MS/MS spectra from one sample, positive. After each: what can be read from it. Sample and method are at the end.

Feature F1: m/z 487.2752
55.9259 3.2%, 73.0287 100.0% C3H5O2+, 87.0442 5.8% C4H7O2+, 89.0600 58.1% C4H9O2+, 133.0861 15.1% C6H13O3+, 191.1991 3.4%, 208.0431 6.3%, 231.0338 3.0%, 236.0378 3.3%, 310.8970 3.5%
ID: Tentative composition C21H43O12+. Energy setting: 40.
Possible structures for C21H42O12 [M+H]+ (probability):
  O=COCCOCCOCCOCCOCCOCCOCCOCCOCCOCCO (in silico), p=0.14
  not listed, p=0.86

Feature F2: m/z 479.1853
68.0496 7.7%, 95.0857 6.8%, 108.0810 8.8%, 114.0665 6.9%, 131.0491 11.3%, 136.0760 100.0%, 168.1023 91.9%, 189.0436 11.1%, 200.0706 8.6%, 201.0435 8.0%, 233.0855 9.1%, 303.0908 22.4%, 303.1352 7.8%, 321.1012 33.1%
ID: Low-mass fragments fit 168.1023 C9H14NO2+, 136.0760 C8H10NO+, 131.0491 C9H7O+, 114.0665 C4H8N3O+, 108.0810 C7H10N+, 95.0857 C7H11+, 68.0496 C4H6N+. Energy setting: 40.

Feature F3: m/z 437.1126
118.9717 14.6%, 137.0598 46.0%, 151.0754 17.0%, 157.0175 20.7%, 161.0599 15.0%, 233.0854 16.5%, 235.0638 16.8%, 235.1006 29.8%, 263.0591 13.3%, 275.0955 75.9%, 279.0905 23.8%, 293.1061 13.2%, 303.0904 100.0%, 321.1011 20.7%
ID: Reads as calcium adduct ion (CaC16H28NO8Cl+). Energy setting: 40.

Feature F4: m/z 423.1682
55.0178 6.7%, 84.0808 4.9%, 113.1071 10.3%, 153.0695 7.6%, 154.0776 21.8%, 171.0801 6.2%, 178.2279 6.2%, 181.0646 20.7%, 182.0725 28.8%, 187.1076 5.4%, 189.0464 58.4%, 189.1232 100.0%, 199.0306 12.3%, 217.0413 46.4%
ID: Low-mass fragments fit 113.1071 C6H13N2+, 55.0178 C3H3O+. Energy setting: 40.

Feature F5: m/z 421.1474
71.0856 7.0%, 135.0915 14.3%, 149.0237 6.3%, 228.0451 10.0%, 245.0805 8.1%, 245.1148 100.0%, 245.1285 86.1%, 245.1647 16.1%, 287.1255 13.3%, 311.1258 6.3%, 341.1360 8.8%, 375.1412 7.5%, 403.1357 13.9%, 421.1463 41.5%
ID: Tentative composition C19H26NaO9+. Energy setting: 40.

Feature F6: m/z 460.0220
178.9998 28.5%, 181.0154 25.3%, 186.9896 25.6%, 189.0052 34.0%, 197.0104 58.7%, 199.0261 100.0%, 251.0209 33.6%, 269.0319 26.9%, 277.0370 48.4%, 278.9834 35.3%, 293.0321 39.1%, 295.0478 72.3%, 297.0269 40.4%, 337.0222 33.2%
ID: Tentative formulas, best first: C20H9F3N3O5S+ (score 0.38, explains 100%). Energy setting: 30.

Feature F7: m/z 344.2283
56.9648 13.6%, 60.0807 8.8%, 69.0699 13.5% C5H9+, 81.0698 14.5% C6H9+, 85.0286 78.7% C4H5O2+, 89.0599 100.0% C4H9O2+, 95.0857 19.2% C7H11+, 100.0757 7.0%, 105.0698 9.1% C8H9+, 114.0661 10.6%, 119.0853 6.0% C9H11+, 123.1166 6.1% C9H15+, 133.0857 9.0% C6H13O3+, 159.1167 5.6% C12H15+
ID: Tentatively heptaethylene glycol, OCCOCCOCCOCCOCCOCCOCCO (C14H30O8, [M+NH4]+). Likely class: Organooxygen compounds. Energy setting: 50.
Possible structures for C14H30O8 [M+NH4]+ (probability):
  heptaethylene glycol, OCCOCCOCCOCCOCCOCCOCCO, p=0.60
  not listed, p=0.40

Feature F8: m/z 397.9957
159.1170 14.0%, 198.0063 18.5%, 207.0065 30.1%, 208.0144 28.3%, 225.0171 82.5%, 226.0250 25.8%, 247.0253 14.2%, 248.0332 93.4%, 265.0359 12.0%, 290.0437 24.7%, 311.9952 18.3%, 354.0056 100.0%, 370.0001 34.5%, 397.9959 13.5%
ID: Reads as iron adduct ion (FeC17H12NO7+). Energy setting: 20.

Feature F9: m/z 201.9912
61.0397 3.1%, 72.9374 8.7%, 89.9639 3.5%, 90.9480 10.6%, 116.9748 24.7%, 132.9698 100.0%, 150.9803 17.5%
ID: Reads as inorganic or metal-containing ion. Energy setting: 40.

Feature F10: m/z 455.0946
58.0651 5.2% C3H8N+, 178.0322 100.0% C9H8NOS+, 209.0744 17.8% C10H13N2OS+, 250.1075 7.1% C13H16NO4+, 279.1571 5.7%, 344.0954 6.9% C18H18NO4S+, 357.1269 4.4% C19H21N2O3S+ loss of H2O4S, 375.1375 81.9% C19H23N2O4S+ loss of SO3, 424.0522 5.1% C18H18NO7S2+ loss of CH5N
ID: Ion C19H23N2O7S2+, likely [M+H]+ of C19H22N2O7S2; structure open. Energy setting: 25.

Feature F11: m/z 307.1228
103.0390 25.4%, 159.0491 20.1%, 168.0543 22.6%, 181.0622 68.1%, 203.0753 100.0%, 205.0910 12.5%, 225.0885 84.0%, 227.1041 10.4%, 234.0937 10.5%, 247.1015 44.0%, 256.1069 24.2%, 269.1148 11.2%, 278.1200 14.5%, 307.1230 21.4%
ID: Reads as calcium adduct ion (CaC16H22NONa+). Energy setting: 25.

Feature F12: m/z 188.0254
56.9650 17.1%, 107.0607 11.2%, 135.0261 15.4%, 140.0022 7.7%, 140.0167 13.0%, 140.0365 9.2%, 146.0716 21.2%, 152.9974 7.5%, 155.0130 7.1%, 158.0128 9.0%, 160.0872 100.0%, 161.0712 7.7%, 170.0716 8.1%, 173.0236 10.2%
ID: Unassigned. Energy setting: 20.

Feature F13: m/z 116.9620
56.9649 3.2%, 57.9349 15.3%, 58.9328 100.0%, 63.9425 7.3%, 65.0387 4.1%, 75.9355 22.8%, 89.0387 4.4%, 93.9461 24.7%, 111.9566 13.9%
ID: Reads as inorganic or metal-containing ion. Energy setting: 80.

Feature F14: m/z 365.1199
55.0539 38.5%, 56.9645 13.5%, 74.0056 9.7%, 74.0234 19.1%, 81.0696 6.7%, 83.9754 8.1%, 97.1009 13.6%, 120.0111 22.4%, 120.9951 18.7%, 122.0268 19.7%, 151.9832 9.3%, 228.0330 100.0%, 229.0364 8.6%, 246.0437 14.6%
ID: Low-mass fragments fit 97.1009 C7H13+, 81.0696 C6H9+, 74.0234 C2H4NO2+, 55.0539 C4H7+. Energy setting: 50.

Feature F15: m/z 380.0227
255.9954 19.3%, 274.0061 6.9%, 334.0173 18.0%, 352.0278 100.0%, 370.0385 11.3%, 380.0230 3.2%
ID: Tentative formulas, best first: C11H14N3O8S2+ (score 0.19, explains 75%). Mass differences fit CO to 352.0278, CH2O2 to 334.0173. Energy setting: 20.

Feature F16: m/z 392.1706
116.9662 5.7%, 122.0600 4.5% C7H8NO+, 133.0523 11.8% C8H7NO+•, 146.0602 25.9% C9H8NO+, 147.0679 7.0%, 148.0757 5.6% C9H10NO+, 160.0759 9.5% C10H10NO+, 172.0758 38.4% C11H10NO+, 173.0836 27.6% C11H11NO+•, 184.1121 7.1% C13H14N+, 186.0914 27.7% C12H12NO+, 200.1071 32.7% C13H14NO+, 201.1149 100.0% C13H15NO+•, 216.1382 5.2% C14H18NO+
ID: Ion C20H26NO7+, likely [M+H]+ of C20H25NO7; structure open. Energy setting: 80.

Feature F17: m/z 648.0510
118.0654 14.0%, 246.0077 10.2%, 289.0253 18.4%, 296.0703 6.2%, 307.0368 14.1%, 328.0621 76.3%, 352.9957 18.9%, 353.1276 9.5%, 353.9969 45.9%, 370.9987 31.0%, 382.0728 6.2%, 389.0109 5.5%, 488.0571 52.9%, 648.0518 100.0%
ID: Tentative formulas, best first: C15H28N3O19P2S+ (score 0.19, explains 100%). Low-mass fragments fit 118.0654 C8H8N+. Energy setting: 20.

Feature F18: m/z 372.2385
89.0599 0.9% C4H9O2+, 133.0861 1.0% C6H13O3+, 134.0893 0.5%, 295.1544 0.7% C16H23O5+ loss of C3H11NO, 372.2383 100.0% C19H34NO6+ (precursor)
ID: Tentative composition C19H34NO6+. Energy setting: 15.

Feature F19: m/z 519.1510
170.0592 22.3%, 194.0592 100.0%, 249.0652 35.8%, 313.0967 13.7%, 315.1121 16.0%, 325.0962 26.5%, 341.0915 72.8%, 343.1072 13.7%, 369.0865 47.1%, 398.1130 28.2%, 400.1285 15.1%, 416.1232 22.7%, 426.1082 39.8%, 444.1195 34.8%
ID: Mass differences fit C2H5NO2 to 444.1195. Energy setting: 25.

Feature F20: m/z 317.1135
170.0602 100.0% C11H8NO+, 317.1144 6.9% C16H17N2O5+ (precursor)
ID: Ion C16H17N2O5+, likely [M+H]+ of C16H16N2O5; structure open. Likely class: Carboxylic acids and derivatives. Energy setting: 10.
Possible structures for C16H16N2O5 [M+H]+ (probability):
  2-[(4-pyrrol-1-ylbenzoyl)amino]pentanedioic acid, O=C(O)CCC(NC(=O)c1ccc(-n2cccc2)cc1)C(=O)O, p=0.07
  O=C(O)CCC(NC(=O)C=Cc1c[nH]c2ccccc12)C(=O)O (in silico), p=0.06
  not listed, p=0.87

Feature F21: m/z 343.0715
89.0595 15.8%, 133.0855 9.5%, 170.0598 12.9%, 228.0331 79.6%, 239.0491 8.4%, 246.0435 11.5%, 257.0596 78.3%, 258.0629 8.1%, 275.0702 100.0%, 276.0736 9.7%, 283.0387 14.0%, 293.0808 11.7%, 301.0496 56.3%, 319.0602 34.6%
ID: Tentative formulas, best first: C12H15N4O6S+ (score 0.12, explains 67%). Low-mass fragments fit 89.0595 C4H9O2+. Energy setting: 30.

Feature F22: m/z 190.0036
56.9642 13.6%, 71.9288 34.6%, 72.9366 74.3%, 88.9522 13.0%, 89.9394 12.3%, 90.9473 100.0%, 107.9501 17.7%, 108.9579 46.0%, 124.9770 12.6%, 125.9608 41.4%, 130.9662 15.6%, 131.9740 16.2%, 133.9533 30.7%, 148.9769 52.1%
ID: Reads as inorganic or metal-containing ion. Energy setting: 50.

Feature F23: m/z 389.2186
89.0596 1.4%, 133.0857 1.4%, 134.0892 0.8%, 135.1166 0.6% C10H15+, 149.0962 3.5% C10H13O+, 162.1125 1.0% C7H16NO3+, 195.1378 0.8% C12H19O2+, 304.1293 5.2% C15H18N3O4+ loss of C5H11N, 372.1180 2.8%, 372.2313 1.7%, 389.2180 100.0% C20H29N4O4+ (precursor)
ID: Ion C20H29N4O4+, likely [M+H]+ of C20H28N4O4; structure open. A better scan would help confirm this. Energy setting: 20.

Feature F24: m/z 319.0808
274.0229 100.0% C14H13BrN+ loss of C2H7N, 319.0810 6.1% C16H20BrN2+ (precursor)
ID: Likely Brompheniramine, CN(C)CCC(c1ccc(Br)cc1)c1ccccn1 (C16H19BrN2, [M+H]+). Energy setting: 20.
Possible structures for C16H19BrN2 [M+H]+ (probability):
  Brompheniramine, CN(C)CCC(c1ccc(Br)cc1)c1ccccn1, p=0.75
  not listed, p=0.25

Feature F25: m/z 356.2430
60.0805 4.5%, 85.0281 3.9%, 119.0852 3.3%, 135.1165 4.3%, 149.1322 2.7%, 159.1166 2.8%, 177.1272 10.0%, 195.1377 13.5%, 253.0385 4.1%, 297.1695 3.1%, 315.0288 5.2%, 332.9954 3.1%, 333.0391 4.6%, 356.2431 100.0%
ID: Mass differences fit C3H9N to 297.1695. Low-mass fragments fit 85.0281 C4H5O2+, 60.0805 C3H10N+. Energy setting: 20.

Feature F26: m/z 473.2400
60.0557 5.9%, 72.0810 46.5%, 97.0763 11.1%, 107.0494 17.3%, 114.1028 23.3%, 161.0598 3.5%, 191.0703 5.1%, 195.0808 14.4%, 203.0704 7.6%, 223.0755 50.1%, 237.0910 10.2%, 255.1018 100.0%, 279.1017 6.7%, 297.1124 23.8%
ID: Tentative formulas, best first: C24H33N4O6+ (score 0.33, explains 98%). Low-mass fragments fit 114.1028 C5H12N3+, 107.0494 C7H7O+, 97.0763 C5H9N2+, 72.0810 C4H10N+. Energy setting: 60.

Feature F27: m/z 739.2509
194.0967 17.1% C14H12N+, 265.1226 43.7% C18H17O2+, 283.1332 74.7% C18H19O3+, 293.0600 22.3%, 301.1438 10.9% C18H21O4+, 311.0706 100.0% C21H11O3+, 329.0812 31.3% C21H13O4+, 353.0813 22.7% C23H13O4+, 365.0812 17.9% C24H13O4+, 381.0762 31.4% C24H13O5+, 409.0714 9.8% C25H13O6+, 469.0922 15.3% C27H17O8+, 476.2228 9.0% C32H30NO3+, 487.1028 10.5% C27H19O9+
ID: Tentative composition C40H39N2O12+. Energy setting: 30.

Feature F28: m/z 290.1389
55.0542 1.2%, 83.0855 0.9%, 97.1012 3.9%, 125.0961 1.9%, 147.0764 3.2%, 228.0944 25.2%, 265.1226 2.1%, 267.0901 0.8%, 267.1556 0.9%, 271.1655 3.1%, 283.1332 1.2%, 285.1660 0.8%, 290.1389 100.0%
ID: Tentative composition C16H20NO4+. Energy setting: 10.

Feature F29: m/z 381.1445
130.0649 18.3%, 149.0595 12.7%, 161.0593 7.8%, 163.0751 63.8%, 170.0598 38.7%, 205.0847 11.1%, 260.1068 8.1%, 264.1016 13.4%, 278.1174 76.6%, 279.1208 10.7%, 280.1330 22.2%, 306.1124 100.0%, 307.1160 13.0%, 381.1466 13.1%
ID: Mass differences fit C2H5NO2 to 306.1124. Low-mass fragments fit 130.0649 C9H8N+. Energy setting: 25.

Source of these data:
Source given for the study: Homo sapiens
Project: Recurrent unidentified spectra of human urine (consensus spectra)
